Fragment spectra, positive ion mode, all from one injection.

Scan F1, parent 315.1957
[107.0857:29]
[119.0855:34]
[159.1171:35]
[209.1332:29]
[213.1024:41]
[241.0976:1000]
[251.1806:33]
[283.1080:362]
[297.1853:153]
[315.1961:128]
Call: Ion formula C20H27O3+; adduct and structure open. Some main peaks are unassigned, so the spectrum may be mixed. tR 550 s.

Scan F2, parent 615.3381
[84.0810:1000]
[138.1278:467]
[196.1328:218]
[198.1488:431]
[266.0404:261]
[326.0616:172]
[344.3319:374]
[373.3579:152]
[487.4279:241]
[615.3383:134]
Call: Low-mass fragments fit 138.1278 C9H16N+, 84.0810 C5H10N+. Often a marker: 84.0810 (lysine or pipecolate immonium); isomers are possible. No confident formula. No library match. tR 538 s.

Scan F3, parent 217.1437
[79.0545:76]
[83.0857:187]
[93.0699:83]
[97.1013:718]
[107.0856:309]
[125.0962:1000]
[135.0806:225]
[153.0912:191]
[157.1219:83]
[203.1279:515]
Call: [M+H]+ of C11H20O4, probably Dimethyl azelate, COC(=O)CCCCCCCC(=O)OC. Likely class: Fatty Acyls. (p = 0.71). tR 557 s.
Fragment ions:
203.1279 C10H19O4+ (CH2 lost)
157.1219 C9H17O2+ from *CCCCCCCC(=O)OC
153.0912 C9H13O2+ (C2H8O2 lost)
135.0806 C9H11O+ (C2H10O3 lost)
125.0962 C8H13O+ (C3H8O3 lost)
107.0856 C8H11+ (C3H10O4 lost)
97.1013 C7H13+ (C4H8O4 lost)
93.0699 C7H9+ (C4H12O4 lost)
83.0857 C6H11+ (C5H10O4 lost)
79.0545 C6H7+ (C5H14O4 lost)
Possible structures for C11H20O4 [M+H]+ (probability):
Dimethyl azelate, COC(=O)CCCCCCCC(=O)OC (0.71)
10-Methoxy-10-oxodecanoic acid, COC(=O)CCCCCCCCC(=O)O (0.04)
other (0.25)

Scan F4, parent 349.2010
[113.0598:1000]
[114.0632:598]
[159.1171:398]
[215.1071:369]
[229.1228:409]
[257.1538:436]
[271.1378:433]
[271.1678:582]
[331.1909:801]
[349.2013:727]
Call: Ion C20H29O5+, likely [M+H]+ of C20H28O5; structure open. This scan alone may not settle the call. (p = 0.82). tR 516 s.
Fragment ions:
349.2013 C20H29O5+ (precursor)
331.1909 C20H27O4+ (H2O lost)
257.1538 C17H21O2+ (C3H8O3 lost)
229.1228 C15H17O2+ (C5H12O3 lost)
215.1071 C14H15O2+ (C6H14O3 lost)
159.1171 C12H15+ (C8H14O5 lost)
113.0598 C6H9O2+

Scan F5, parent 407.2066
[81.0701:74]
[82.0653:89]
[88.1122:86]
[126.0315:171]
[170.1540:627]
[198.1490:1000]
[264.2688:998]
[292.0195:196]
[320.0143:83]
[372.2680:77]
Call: Ion formula C22H31O7+; adduct and structure open. This scan alone may not settle the call. Some main peaks are unassigned, so the spectrum may be mixed. tR 542 s.

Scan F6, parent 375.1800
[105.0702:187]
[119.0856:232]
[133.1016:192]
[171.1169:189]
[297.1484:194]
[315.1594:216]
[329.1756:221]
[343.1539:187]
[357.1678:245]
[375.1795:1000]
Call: Ion formula C21H27O6+; adduct and structure open. (p = 0.99). tR 525 s.
Fragment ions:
375.1795 C21H27O6+ (precursor)
343.1539 C20H23O5+ (CH4O lost)
329.1756 C20H25O4+ (CH2O2 lost)
315.1594 C19H23O4+ (C2H4O2 lost)
297.1484 C19H21O3+ (C2H6O3 lost)
171.1169 C13H15+
133.1016 C10H13+
119.0856 C9H11+
105.0702 C8H9+

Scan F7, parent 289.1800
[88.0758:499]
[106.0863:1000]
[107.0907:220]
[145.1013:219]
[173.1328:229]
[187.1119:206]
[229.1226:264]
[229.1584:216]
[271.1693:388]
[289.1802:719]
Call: Ion formula C18H25O3+; adduct and structure open. (p = 0.98). tR 557 s.
Fragment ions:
289.1802 C18H25O3+ (precursor)
271.1693 C18H23O2+ (H2O lost)
229.1584 C16H21O+ (C2H4O2 lost)
229.1226 C15H17O2+ (C3H8O lost)
187.1119 C13H15O+ (C5H10O2 lost)
173.1328 C13H17+ (C5H8O3 lost)
145.1013 C11H13+ (C7H12O3 lost)

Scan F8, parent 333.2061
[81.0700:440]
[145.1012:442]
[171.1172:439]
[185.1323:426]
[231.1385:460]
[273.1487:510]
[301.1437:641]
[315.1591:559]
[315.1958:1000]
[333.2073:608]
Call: Ion C20H29O4+, likely [M+H]+ of C20H28O4; structure open. (p = 0.70). tR 527 s.
Fragment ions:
333.2073 C20H29O4+ (precursor)
315.1958 C20H27O3+ (H2O lost)
273.1487 C17H21O3+ (C3H8O lost)
231.1385 C15H19O2+ (C5H10O2 lost)
185.1323 C14H17+ (C6H12O4 lost)
171.1172 C13H15+ (C7H14O4 lost)
145.1012 C11H13+ (C9H16O4 lost)
81.0700 C6H9+

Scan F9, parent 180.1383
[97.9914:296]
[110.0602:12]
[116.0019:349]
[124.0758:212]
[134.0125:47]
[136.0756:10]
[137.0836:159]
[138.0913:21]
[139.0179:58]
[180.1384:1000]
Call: Ion formula C11H18NO+; adduct and structure open. tR 523 s.

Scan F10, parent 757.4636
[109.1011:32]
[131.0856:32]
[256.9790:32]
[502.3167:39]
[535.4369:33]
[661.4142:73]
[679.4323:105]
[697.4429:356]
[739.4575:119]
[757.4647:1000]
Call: Ion C42H65N2O10+, likely [M+H]+ of C42H64N2O10; structure open. (p = 0.71). tR 570 s.
Fragment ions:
757.4647 C42H65N2O10+ (precursor)
697.4429 C40H61N2O8+ (C2H4O2 lost)
679.4323 C40H59N2O7+ (C2H6O3 lost)
535.4369 C33H59O5+
502.3167 C29H44NO6+
131.0856 C10H11+
109.1011 C8H13+
Possible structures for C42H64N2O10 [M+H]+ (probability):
CNCCNCC1(O)C2OC(=O)C=C2C2C(CC3(O)C2(C)CCC2C3(O)CC3CC(C(C)C4CCCC4)CCC4C(O)CCC2(C=O)C34OC(C)=O)C1O (in silico) (0.05)
CNCCNCC1(O)C2OC(=O)C=C2C2C(CC3(OC(C)=O)C2(C)CCC2C3(O)CC3CC(C(C)C4CCCC4)CCC4C(O)CCC2(C=O)C34O)C1O (in silico) (0.03)
CNCCNCC1(O)C2OC(=O)C=C2C2C(CC3(O)C2(C)CCC2C3(O)CC3CC(C(C)C4CCCC4)CCC4C(OC(C)=O)CCC2(C=O)C34O)C1O (in silico) (0.03)
other (0.89)

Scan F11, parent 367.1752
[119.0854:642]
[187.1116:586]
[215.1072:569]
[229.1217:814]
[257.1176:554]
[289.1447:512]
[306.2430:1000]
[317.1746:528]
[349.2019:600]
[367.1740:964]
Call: Ion C19H27O7+, likely [M+H]+ of C19H26O7; structure open. (p = 0.85). tR 504 s.
Fragment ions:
367.1740 C19H27O7+ (precursor)
257.1176 C16H17O3+ (C3H10O4 lost)
229.1217 C15H17O2+ (C4H10O5 lost)
215.1072 C14H15O2+ (C5H12O5 lost)
187.1116 C13H15O+ (C6H12O6 lost)
119.0854 C9H11+
Possible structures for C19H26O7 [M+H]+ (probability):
Diacetoxyscirpenol, CC(=O)OCC12CCC(C)=CC1OC1C(O)C(OC(C)=O)C2(C)C12CO2 (0.16)
Oidiolactone H, COC(=O)C=C1C2(C)CCCC3(C)C(=O)OC(C32)C2OC12C(OC)OC (0.09)
other (0.75)

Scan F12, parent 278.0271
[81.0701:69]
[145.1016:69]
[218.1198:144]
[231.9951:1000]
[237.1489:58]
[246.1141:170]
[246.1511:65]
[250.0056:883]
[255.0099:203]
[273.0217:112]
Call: No confident formula. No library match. tR 507 s.

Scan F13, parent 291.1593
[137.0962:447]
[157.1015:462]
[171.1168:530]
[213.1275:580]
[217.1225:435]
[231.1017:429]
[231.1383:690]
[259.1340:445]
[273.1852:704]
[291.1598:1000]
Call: Ion formula C17H23O4+; adduct and structure open. (p = 1.00). tR 567 s.
Fragment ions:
291.1598 C17H23O4+ (precursor)
259.1340 C16H19O3+ (CH4O lost)
231.1383 C15H19O2+ (C2H4O2 lost)
231.1017 C14H15O3+ (C3H8O lost)
217.1225 C14H17O2+ (C3H6O2 lost)
213.1275 C15H17O+ (C2H6O3 lost)
171.1168 C13H15+ (C4H8O4 lost)
157.1015 C12H13+ (C5H10O4 lost)
137.0962 C9H13O+ (C8H10O3 lost)

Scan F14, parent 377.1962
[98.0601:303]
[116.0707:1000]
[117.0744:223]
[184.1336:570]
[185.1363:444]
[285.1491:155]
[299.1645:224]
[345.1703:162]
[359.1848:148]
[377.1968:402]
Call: Best ion formula, uncertain: C21H29O6+. tR 570 s.

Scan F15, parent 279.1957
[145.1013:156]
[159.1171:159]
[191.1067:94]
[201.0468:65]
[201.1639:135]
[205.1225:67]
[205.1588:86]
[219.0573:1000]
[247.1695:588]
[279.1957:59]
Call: Ion formula C17H27O3+; adduct and structure open. (p = 1.00). tR 550 s.
Fragment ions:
279.1957 C17H27O3+ (precursor)
247.1695 C16H23O2+ (CH4O lost)
205.1588 C14H21O+ (C3H6O2 lost)
205.1225 C13H17O2+ (C4H10O lost)
201.1639 C15H21+ (C2H6O3 lost)
191.1067 C12H15O2+ (C5H12O lost)
159.1171 C12H15+ (C5H12O3 lost)
145.1013 C11H13+ (C6H14O3 lost)

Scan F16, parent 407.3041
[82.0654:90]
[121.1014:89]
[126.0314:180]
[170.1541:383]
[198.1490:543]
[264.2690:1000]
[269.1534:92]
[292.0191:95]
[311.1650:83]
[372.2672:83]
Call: Low-mass fragments fit 170.1541 C10H20NO+, 121.1014 C9H13+, 82.0654 C5H8N+. No confident formula. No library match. tR 545 s.

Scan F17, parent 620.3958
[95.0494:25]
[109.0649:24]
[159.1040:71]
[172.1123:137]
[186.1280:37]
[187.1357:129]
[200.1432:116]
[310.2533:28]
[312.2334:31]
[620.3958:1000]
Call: Low-mass fragments fit 172.1123 C12H14N+, 109.0649 C7H9O+, 95.0494 C6H7O+. No confident formula. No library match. tR 560 s.

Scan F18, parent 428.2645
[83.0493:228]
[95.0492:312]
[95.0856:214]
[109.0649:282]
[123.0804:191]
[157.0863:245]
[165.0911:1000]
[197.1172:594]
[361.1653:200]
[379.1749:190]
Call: Ion C22H38NO7+, likely [M+H]+ of C22H37NO7; structure open. (p = 0.85). tR 510 s.
Fragment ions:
197.1172 C11H17O3+
165.0911 C10H13O2+
157.0863 C8H13O3+
123.0804 C8H11O+
109.0649 C7H9O+
95.0856 C7H11+
95.0492 C6H7O+
83.0493 C5H7O+

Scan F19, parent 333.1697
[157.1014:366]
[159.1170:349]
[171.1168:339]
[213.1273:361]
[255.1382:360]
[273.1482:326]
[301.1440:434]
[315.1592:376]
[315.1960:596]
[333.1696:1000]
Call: Ion formula C19H25O5+; adduct and structure open. (p = 1.00). tR 532 s.
Fragment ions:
333.1696 C19H25O5+ (precursor)
315.1592 C19H23O4+ (H2O lost)
301.1440 C18H21O4+ (CH4O lost)
273.1482 C17H21O3+ (C2H4O2 lost)
255.1382 C17H19O2+ (C2H6O3 lost)
213.1273 C15H17O+ (C4H8O4 lost)
171.1168 C13H15+ (C6H10O5 lost)
159.1170 C12H15+ (C7H10O5 lost)
157.1014 C12H13+ (C7H12O5 lost)

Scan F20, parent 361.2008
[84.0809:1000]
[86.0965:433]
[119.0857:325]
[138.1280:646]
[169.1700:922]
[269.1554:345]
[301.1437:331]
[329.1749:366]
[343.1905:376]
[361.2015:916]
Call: Losses from the precursor: H2O to 343.1905, CH4O to 329.1749. Low-mass fragments fit 169.1700 C10H21N2+, 138.1280 C9H16N+, 119.0857 C9H11+, 86.0965 C5H12N+, 84.0809 C5H10N+. Often a marker: 86.0965 (leucine or isoleucine immonium), 84.0809 (lysine or pipecolate immonium); isomers are possible. No confident formula. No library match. tR 532 s.

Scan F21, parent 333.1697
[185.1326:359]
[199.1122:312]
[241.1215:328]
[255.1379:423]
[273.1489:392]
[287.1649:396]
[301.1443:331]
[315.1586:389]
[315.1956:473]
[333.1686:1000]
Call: Ion formula C19H25O5+; adduct and structure open. (p = 1.00). tR 506 s.
Fragment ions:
333.1686 C19H25O5+ (precursor)
315.1586 C19H23O4+ (H2O lost)
301.1443 C18H21O4+ (CH4O lost)
287.1649 C18H23O3+ (CH2O2 lost)
273.1489 C17H21O3+ (C2H4O2 lost)
255.1379 C17H19O2+ (C2H6O3 lost)
241.1215 C16H17O2+ (C3H8O3 lost)
199.1122 C14H15O+ (C5H10O4 lost)
185.1326 C14H17+ (C5H8O5 lost)

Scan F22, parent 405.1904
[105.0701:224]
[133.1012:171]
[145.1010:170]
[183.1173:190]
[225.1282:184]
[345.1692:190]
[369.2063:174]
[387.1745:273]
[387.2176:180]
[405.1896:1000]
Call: Ion C22H29O7+, likely [M+H]+ of C22H28O7; structure open. (p = 0.83). tR 525 s.
Fragment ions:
405.1896 C22H29O7+ (precursor)
345.1692 C20H25O5+ (C2H4O2 lost)
225.1282 C16H17O+ (C6H12O6 lost)
183.1173 C14H15+
145.1010 C11H13+
133.1012 C10H13+
105.0701 C8H9+

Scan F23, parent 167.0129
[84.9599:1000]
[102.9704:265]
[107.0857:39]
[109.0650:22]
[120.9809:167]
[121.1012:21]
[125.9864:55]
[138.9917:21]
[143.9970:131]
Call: Reads as inorganic or metal-containing ion. (p = 0.80). tR 549 s.

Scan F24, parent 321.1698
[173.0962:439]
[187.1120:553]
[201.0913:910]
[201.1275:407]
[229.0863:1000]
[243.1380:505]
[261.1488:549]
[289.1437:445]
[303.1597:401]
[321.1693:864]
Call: Ion formula C18H25O5+; adduct and structure open. (p = 0.99). tR 543 s.
Fragment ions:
321.1693 C18H25O5+ (precursor)
303.1597 C18H23O4+ (H2O lost)
289.1437 C17H21O4+ (CH4O lost)
261.1488 C16H21O3+ (C2H4O2 lost)
243.1380 C16H19O2+ (C2H6O3 lost)
201.1275 C14H17O+ (C4H8O4 lost)
201.0913 C13H13O2+ (C5H12O3 lost)
187.1120 C13H15O+ (C5H10O4 lost)
173.0962 C12H13O+ (C6H12O4 lost)

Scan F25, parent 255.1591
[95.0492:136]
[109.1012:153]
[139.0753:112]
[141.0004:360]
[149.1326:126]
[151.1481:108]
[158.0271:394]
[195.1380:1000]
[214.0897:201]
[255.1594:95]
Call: Ion C14H23O4+, likely [M+H]+ of C14H22O4; structure open. (p = 0.88). tR 508 s.
Fragment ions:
255.1594 C14H23O4+ (precursor)
195.1380 C12H19O2+ (C2H4O2 lost)
151.1481 C11H19+ (C3H4O4 lost)
149.1326 C11H17+ (C3H6O4 lost)
139.0753 C8H11O2+ (C6H12O2 lost)
109.1012 C8H13+ (C6H10O4 lost)
95.0492 C6H7O+ (C8H16O3 lost)

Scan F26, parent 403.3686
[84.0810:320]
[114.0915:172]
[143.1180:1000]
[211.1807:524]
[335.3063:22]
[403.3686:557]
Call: Ion C26H47N2O+, likely [M+H]+ of C26H46N2O; structure open. (p = 0.77). tR 555 s.
Fragment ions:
403.3686 C26H47N2O+ (precursor)
211.1807 C12H23N2O+ (C14H24 lost)
143.1180 C7H15N2O+
114.0915 C6H12NO+
84.0810 C5H10N+

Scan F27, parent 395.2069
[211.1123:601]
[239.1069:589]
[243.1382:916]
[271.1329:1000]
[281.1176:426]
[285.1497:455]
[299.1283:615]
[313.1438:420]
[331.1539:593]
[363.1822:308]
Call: Likely calcium adduct ion: CaC15H35N2O7+. (p = 0.56). tR 560 s.

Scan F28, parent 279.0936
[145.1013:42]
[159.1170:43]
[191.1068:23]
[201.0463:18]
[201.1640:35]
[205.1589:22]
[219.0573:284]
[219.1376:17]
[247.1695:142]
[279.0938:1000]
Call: Ion formula C18H16OP+; adduct and structure open. tR 550 s.

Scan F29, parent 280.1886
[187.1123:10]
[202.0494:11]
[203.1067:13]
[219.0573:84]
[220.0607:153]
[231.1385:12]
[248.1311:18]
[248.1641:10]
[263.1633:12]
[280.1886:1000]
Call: Ion formula C14H27NNaO3+; adduct and structure open. Another ion of the same compound would help confirm this. tR 547 s.

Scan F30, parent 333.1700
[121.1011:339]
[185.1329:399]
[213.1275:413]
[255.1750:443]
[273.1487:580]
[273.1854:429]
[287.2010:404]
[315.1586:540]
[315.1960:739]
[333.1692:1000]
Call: Best ion formula, uncertain: C19H25O5+. (p = 0.89). tR 559 s.
Fragment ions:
333.1692 C19H25O5+ (precursor)
315.1586 C19H23O4+ (H2O lost)
273.1487 C17H21O3+ (C2H4O2 lost)
255.1750 C18H23O+ (CH2O4 lost)
213.1275 C15H17O+ (C4H8O4 lost)
185.1329 C14H17+ (C5H8O5 lost)
121.1011 C9H13+

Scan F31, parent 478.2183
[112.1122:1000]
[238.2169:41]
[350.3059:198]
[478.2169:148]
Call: Low-mass fragments fit 112.1122 C7H14N+. Formula candidates: C23H32N3O8+, score 0.29. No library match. tR 563 s.

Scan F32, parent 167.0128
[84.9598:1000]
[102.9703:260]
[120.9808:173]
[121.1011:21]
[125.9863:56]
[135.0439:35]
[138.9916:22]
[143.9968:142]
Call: Reads as inorganic or metal-containing ion. (p = 0.80). tR 518 s.

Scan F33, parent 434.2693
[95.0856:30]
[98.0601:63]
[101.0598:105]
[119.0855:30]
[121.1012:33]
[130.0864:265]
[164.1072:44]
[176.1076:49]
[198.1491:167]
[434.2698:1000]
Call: Best ion formula, uncertain: C28H36NO3+. (p = 0.57). tR 558 s.
Fragment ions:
434.2698 C28H36NO3+ (precursor)
198.1491 C11H20NO2+
176.1076 C11H14NO+
164.1072 C10H14NO+
130.0864 C6H12NO2+
121.1012 C9H13+
119.0855 C9H11+
101.0598 C5H9O2+
98.0601 C5H8NO+
95.0856 C7H11+

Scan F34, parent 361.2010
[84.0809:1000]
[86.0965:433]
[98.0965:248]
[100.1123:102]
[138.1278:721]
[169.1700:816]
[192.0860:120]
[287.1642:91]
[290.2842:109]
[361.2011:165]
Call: Low-mass fragments fit 169.1700 C10H21N2+, 138.1278 C9H16N+, 100.1123 C6H14N+, 98.0965 C6H12N+, 86.0965 C5H12N+, 84.0809 C5H10N+. Often a marker: 86.0965 (leucine or isoleucine immonium), 84.0809 (lysine or pipecolate immonium); isomers are possible. No confident formula. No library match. tR 505 s.

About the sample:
Source given for the study: environmental samples
Instrument: Q Exactive
Method: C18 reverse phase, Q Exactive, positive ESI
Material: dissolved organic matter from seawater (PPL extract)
Extract: solid phase extraction (PPL), methanol
Dataset: Lab ETNP 2017 and 2018
Keywords: DOM, marine metabolomes
